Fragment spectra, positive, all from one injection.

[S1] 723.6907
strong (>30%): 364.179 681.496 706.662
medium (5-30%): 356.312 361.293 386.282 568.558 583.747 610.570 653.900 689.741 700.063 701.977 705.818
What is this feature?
Best ion formula, uncertain: C45H91N2O4+. tR 68.2 min.

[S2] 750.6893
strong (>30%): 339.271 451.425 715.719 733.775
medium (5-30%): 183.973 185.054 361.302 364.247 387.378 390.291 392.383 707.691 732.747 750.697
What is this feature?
Best ion formula, uncertain: C47H92NO5+. Much of the strong signal is not assigned to this ion. tR 68.1 min.

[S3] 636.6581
strong (>30%): 268.297 [C18H38N+] 618.647 [C42H84NO+ (H2O lost)]
medium (5-30%): 286.307 [C18H40NO+] 368.385 [C24H50NO+] 636.657 [precursor]
Annotation?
C42H86NO2+; most likely C42H85NO2 as [M+H]+. No structure assigned. (p = 1.00). tR 67.0 min.
Structure candidates for C42H85NO2 [M+H]+, most likely first: N-[(2S,3R)-3-hydroxyoctadecan-2-yl]tetracosanamide, CCCCCCCCCCCCCCCCCCCCCCCC(=O)NC(C)C(O)CCCCCCCCCCCCCCC: 0.30 | N-(1-hydroxyoctadecan-2-yl)tetracosanamide, CCCCCCCCCCCCCCCCCCCCCCCC(=O)NC(CO)CCCCCCCCCCCCCCCC: 0.05 | none of these: 0.65

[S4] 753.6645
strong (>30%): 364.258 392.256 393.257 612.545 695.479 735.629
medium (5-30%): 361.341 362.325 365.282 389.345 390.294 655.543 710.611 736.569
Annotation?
The ion is C45H89N2O6+. Another ion of the same compound would help confirm this. tR 67.4 min.

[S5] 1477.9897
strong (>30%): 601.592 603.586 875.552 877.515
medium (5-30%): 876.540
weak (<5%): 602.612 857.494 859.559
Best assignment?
Best ion formula, uncertain: C81H148NaO17P2+. This scan alone may not settle the call. Much of the strong signal is not assigned to this ion. tR 67.0 min.

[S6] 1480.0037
strong (>30%): 274.966 [C3H10NaO9P2+] 603.527
medium (5-30%): 95.085 [C7H11+] 256.955 [C3H8NaO8P2+] 265.249 [C18H33O+] 601.513 602.514 604.530
weak (<5%): 109.100 121.100 [C9H13+] 135.115 176.990 605.537 877.489
Annotation?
C81H150NaO17P2+; most likely C81H150O17P2 as [M+Na]+. No structure assigned. Likely class: Glycerophospholipids. (p = 0.74). tR 67.4 min.

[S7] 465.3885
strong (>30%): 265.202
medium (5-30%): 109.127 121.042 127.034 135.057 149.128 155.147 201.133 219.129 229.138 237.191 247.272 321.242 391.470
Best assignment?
The ion is C29H53O4+. This scan alone may not settle the call. Much of the strong signal is not assigned to this ion. tR 67.6 min.

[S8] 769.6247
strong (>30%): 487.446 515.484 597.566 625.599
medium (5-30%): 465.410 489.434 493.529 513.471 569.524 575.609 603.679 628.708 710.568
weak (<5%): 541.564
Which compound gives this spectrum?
Best ion formula, uncertain: C47H86NaO6+. This scan alone may not settle the call. tR 67.7 min.

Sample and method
Organism: Homo sapiens
Mass spectrometer: LTQ Orbitrap Velos
Material: cultured lung cells, lipid extract
Strain: Calu-3
Time: 12 h
Method: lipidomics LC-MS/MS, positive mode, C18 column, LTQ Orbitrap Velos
Treatment: pandemic H1N1 influenza virus (Cal04)
Extract: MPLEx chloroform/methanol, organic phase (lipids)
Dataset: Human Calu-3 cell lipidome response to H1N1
